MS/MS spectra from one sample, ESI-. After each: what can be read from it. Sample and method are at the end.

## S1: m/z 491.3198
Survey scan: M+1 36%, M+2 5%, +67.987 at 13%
96.9599 / 142 [HO4S-]
120.0992 / 7
185.8785 / 7
208.9032 / 8
218.9496 / 11
257.2247 / 8
258.1599 / 7
298.1833 / 7
336.6501 / 8
491.3201 / 1000 [C29H47O4S- (precursor)]
ID: Tentatively CCC(C=CC(C)C1CCC2C3CC=C4CC(OS(=O)(=O)O)CCC4(C)C3CCC12C)C(C)C or a related isomer (C29H48O4S, [M-H]-). Class: Steroids and steroid derivatives. (p = 0.62). RT 450 s. CE 30.
Possible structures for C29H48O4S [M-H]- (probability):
CCC(C=CC(C)C1CCC2C3CC=C4CC(OS(=O)(=O)O)CCC4(C)C3CCC12C)C(C)C, p=28%
C=C(C)C(C)C(C)CC(C)C1CCC2C3CC=C4CC(OS(=O)(=O)O)CCC4(C)C3CCC12C, p=12%
Hymenosulfate, CC(=CC(C)C1CCC2C3CC=C4CC(OS(=O)(=O)O)CCC4(C)C3CCC12C)C(C)C(C)C, p=11%
C=C(C)C(C)C=CC(C)C1CCC2(C)C3CCC4CC(OS(=O)(=O)O)CCC4(C)C3CCC12C, p=3%
other, p=46%

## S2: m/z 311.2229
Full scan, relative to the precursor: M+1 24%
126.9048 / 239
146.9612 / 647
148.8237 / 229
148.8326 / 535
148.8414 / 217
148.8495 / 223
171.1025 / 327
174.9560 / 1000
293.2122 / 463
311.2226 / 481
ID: Tentative composition C18H31O4-. Some main peaks are unassigned, so the spectrum may be mixed. RT 466 s. CE 30.

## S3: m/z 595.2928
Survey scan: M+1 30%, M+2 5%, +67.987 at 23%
79.9568 / 38
311.2959 / 145 [C20H39O2-]
527.3047 / 1000
ID: C29H48NaO9S-; most likely C28H48O7S as [M-H+HCOONa]-. No structure assigned. This ion alone may not settle the call. (p = 0.75). RT 465 s. CE 30.

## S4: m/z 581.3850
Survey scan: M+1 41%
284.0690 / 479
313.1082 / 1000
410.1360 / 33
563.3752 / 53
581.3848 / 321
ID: Tentative formulas, best first: C36H53O6- 0.88. The first would be C36H54O6 as [M-H]-. Assuming C36H53O6-: assigned ions: 563.3752 C36H51O5-, 313.1082 C18H17O5-. RT 465 s. CE 30.

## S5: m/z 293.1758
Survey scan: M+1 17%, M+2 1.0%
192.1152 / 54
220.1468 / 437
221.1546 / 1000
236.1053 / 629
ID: Tentative formulas, best first: C17H25O4- 0.90. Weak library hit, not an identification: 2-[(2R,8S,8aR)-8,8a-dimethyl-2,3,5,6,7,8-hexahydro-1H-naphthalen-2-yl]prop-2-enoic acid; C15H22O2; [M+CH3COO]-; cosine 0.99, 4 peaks. RT 440 s. CE 30.

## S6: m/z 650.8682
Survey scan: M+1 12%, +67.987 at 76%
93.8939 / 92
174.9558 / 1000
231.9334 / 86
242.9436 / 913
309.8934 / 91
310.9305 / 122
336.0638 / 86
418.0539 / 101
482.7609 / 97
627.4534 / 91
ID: Reads as inorganic or metal-containing ion. This scan alone may not settle the call. (p = 0.78). RT 455 s. CE 30.

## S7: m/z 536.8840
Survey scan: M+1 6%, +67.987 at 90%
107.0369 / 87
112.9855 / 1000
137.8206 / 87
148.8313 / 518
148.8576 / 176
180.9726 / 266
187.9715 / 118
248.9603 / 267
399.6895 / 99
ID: Reads as inorganic or metal-containing ion. (p = 0.80). RT 459 s. CE 30.

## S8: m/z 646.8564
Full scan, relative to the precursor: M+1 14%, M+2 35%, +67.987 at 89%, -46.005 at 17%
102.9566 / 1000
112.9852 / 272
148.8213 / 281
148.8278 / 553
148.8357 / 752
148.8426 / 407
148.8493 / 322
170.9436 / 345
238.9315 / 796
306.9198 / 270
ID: Reads as inorganic or metal-containing ion. (p = 0.80). RT 423 s. CE 30.

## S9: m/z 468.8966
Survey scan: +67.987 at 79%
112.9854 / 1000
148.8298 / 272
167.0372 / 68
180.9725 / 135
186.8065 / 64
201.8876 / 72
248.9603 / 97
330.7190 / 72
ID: Reads as inorganic or metal-containing ion. (p = 0.80). RT 454 s. CE 30.

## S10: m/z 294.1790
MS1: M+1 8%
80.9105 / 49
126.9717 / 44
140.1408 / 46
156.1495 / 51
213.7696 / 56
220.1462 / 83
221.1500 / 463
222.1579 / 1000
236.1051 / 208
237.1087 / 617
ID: Composition C17H25O4-; not identified further. What was isolated is the M+1 isotope of that ion. RT 462 s. CE 30.

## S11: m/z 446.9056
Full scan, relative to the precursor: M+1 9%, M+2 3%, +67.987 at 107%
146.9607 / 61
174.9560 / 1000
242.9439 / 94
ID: Reads as inorganic or metal-containing ion. This scan alone may not settle the call. (p = 0.78). RT 441 s. CE 30.

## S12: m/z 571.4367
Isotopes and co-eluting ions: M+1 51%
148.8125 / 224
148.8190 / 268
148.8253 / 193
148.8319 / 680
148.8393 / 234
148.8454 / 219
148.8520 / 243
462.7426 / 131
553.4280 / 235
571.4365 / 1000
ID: Tentative composition C36H59O5-. This scan alone may not settle the call. Some main peaks are unassigned, so the spectrum may be mixed. RT 452 s. CE 30.

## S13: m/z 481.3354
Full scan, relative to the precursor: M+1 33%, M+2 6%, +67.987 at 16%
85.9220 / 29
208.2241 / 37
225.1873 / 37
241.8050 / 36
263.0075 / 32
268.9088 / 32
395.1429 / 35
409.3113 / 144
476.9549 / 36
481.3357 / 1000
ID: Tentative formulas, best first: C28H49O4S- 0.11. RT 460 s. CE 30.

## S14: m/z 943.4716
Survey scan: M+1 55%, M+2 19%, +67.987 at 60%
152.9957 / 1000
254.9433 / 196 [C3H6NaO8P2-]
277.2179 / 291 [C18H29O2-]
279.2336 / 194 [C18H31O2-]
466.2639 / 196
512.4208 / 206
589.1927 / 302
689.5608 / 204
902.2302 / 213
943.4713 / 395 [C45H78NaO15P2- (precursor)]
ID: Tentatively CCC=CC=CC=CCCCCCCCCCC(=O)OCC(O)COP(=O)(O)OCC(O)COP(=O)(O)OCC(O)COC(=O)CCCCCCCCC=CC=CCCCCC or a related isomer (C45H80O15P2, [M+Na-2H]-). Class: Glycerophospholipids. This ion alone may not settle the call. (p = 0.52). RT 427 s. CE 30.

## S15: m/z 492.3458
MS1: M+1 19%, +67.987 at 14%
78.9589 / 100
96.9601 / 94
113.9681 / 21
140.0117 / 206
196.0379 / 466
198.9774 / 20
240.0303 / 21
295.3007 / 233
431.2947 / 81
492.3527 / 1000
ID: Tentative formulas, best first: C25H51NO6P- 0.81. Assuming C25H51NO6P-: assigned ions: 431.2947 C23H44O5P-, 295.3007 C20H39O-, 196.0379 C5H11NO5P-, 140.0117 C2H7NO4P-, 78.9589 O3P-. RT 460 s. CE 30.

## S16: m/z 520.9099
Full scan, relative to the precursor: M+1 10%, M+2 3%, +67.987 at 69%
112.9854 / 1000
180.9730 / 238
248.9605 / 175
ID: Reads as inorganic or metal-containing ion. (p = 0.80). RT 442 s. CE 30.

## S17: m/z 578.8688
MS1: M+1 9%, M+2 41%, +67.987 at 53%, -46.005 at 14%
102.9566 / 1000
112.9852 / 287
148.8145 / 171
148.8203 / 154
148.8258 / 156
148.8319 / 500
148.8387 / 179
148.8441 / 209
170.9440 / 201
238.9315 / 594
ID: Reads as inorganic or metal-containing ion. (p = 0.80). RT 432 s. CE 30.

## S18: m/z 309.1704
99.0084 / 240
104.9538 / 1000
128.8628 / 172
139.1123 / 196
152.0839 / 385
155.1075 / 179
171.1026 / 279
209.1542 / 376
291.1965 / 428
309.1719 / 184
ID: Tentative composition C17H25O5-. This spectrum alone may not be enough to confirm it. Some main peaks are unassigned, so the spectrum may be mixed. The spectrum may be mixed. RT 453 s. CE 30.

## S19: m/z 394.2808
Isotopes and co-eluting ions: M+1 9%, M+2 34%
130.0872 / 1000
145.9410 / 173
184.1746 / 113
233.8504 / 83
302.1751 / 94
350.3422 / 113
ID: Tentative formulas, best first: C19H40NO7- 0.11. RT 426 s. CE 30.

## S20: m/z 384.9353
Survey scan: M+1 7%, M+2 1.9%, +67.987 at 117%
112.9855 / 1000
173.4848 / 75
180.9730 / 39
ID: Probably not a sample metabolite as such: salt cluster ion, C6O6F9Na2-. This scan alone may not settle the call. (p = 0.92). RT 463 s. CE 30.

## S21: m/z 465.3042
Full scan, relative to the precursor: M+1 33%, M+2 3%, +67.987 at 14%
96.9600 / 155 [HO4S-]
192.9284 / 9
465.3043 / 1000 [C27H45O4S- (precursor)]
ID: Likely cholesterol sulfate, CC(C)CCCC(C)C1CCC2C3CC=C4CC(OS(=O)(=O)O)CCC4(C)C3CCC12C or a close isomer (C27H46O4S, [M-H]-). Class: Steroids and steroid derivatives. (p = 0.80). RT 432 s. CE 30.
Possible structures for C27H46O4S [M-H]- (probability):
cholesterol sulfate, CC(C)CCCC(C)C1CCC2C3CC=C4CC(OS(=O)(=O)O)CCC4(C)C3CCC12C, p=39%
CC(CCC(C)(C)C)C1CCC2C3CC=C4CC(OS(=O)(=O)O)CCC4(C)C3CCC12C, p=6%
other, p=55%

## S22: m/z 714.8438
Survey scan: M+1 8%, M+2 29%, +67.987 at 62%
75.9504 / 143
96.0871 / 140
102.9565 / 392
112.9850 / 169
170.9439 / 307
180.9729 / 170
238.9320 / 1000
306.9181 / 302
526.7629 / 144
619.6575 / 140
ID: Probably not a sample metabolite as such: salt cluster ion, C10H10O20ClNa10-. (p = 0.77). RT 455 s. CE 30.

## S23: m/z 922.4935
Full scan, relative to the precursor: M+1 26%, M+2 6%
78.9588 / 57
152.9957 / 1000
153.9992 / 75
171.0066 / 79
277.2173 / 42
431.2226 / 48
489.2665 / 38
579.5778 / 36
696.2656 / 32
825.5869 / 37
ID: Tentatively CCC=CC=CC=CCCCCCCCCCC(=O)OCC(O)COP(=O)(O)OCC(O)COP(=O)(O)OCC(O)COC(=O)CCCCCCCCC=CC=CCCCCC or a related isomer (C45H80O15P2, [M-H]-). Class: Glycerophospholipids. What was isolated is the M+1 isotope of that ion. (p = 0.52). RT 422 s. CE 30.

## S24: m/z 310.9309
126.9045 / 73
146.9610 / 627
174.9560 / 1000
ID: Reads as inorganic or metal-containing ion. This scan alone may not settle the call. (p = 0.78) The spectrum may be mixed. RT 419 s. CE 30.

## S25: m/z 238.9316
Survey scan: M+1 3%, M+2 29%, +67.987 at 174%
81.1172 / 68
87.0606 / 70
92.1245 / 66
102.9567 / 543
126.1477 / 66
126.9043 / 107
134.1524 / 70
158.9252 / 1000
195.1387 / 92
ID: Reads as inorganic or metal-containing ion. This scan alone may not settle the call. (p = 0.78). RT 421 s. CE 30.

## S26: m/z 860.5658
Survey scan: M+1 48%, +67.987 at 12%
219.0648 / 96 [C5H16O7P-]
248.9614 / 103
281.2489 / 1000 [C18H33O2-]
293.2127 / 134 [C18H29O3-]
311.2225 / 565 [C18H31O4-]
322.6755 / 102
406.6979 / 109
562.3151 / 103 [C27H49NO9P-]
704.8206 / 99
800.5443 / 249 [C43H79NO10P- loss of C2H4O2]
ID: A weak lead: PC 36:3;O2, C44H82NO10P, [M+HCOO]-. (p = 0.74). RT 458 s. CE 30.

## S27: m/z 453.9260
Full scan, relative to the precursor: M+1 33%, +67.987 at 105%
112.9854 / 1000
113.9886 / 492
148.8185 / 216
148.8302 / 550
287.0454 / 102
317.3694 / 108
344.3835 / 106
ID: Reads as inorganic or metal-containing ion. (p = 0.80). RT 457 s. CE 30.

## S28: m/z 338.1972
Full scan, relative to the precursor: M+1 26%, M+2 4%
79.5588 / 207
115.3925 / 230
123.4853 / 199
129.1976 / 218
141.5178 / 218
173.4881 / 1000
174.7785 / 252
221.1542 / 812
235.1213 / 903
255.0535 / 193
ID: Tentative composition C18H28NO5-. This scan alone may not settle the call. Some main peaks are unassigned, so the spectrum may be mixed. RT 423 s. CE 30.

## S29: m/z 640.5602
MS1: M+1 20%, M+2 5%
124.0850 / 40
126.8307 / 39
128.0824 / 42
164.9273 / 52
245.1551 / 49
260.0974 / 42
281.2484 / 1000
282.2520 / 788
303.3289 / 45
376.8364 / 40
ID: Tentative composition C39H75O6-. RT 441 s. CE 30.

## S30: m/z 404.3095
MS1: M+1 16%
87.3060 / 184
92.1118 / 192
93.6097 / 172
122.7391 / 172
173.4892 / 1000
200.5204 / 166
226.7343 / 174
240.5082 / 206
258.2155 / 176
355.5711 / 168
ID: Tentative composition C22H43O6-. What was isolated is the M+1 isotope of that ion. RT 453 s. CE 30.

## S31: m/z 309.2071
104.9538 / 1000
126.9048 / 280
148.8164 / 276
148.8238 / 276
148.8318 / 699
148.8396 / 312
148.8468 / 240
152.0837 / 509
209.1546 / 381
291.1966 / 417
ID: Composition C18H29O4-; not identified further. Some main peaks are unassigned, so the spectrum may be mixed. The spectrum may be mixed. RT 420 s. CE 30.

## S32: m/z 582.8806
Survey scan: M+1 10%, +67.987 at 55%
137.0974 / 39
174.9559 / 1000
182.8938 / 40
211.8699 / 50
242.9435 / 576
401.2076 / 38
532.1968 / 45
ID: Reads as inorganic or metal-containing ion. (p = 0.65). RT 453 s. CE 30.

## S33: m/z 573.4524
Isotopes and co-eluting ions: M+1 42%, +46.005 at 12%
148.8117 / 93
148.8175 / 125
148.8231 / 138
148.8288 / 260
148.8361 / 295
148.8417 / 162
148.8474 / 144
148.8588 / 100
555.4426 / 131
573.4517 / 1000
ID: Tentative composition C36H61O5-. This scan alone may not settle the call. Some main peaks are unassigned, so the spectrum may be mixed. RT 445 s. CE 30.

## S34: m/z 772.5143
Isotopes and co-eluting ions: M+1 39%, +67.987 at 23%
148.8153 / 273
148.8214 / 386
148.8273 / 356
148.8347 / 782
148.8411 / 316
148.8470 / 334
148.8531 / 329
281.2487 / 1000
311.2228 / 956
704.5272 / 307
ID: Probably PE 36:3;O2, C41H76NO10P, as [M-H]-. Some main peaks are unassigned, so the spectrum may be mixed. RT 455 s. CE 30.

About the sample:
Source: Helicoverpa armigera
Mass spectrometer: Thermo Fusion Tribrid Orbitrap
Study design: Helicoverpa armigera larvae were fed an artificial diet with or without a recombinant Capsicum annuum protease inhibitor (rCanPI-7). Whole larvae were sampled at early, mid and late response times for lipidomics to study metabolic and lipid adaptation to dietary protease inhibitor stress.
Material: whole larvae
Treatment: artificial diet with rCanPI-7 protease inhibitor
Method: negative mode
Medium: artificial diet
Time: early response (0.5-6 h)
Dataset: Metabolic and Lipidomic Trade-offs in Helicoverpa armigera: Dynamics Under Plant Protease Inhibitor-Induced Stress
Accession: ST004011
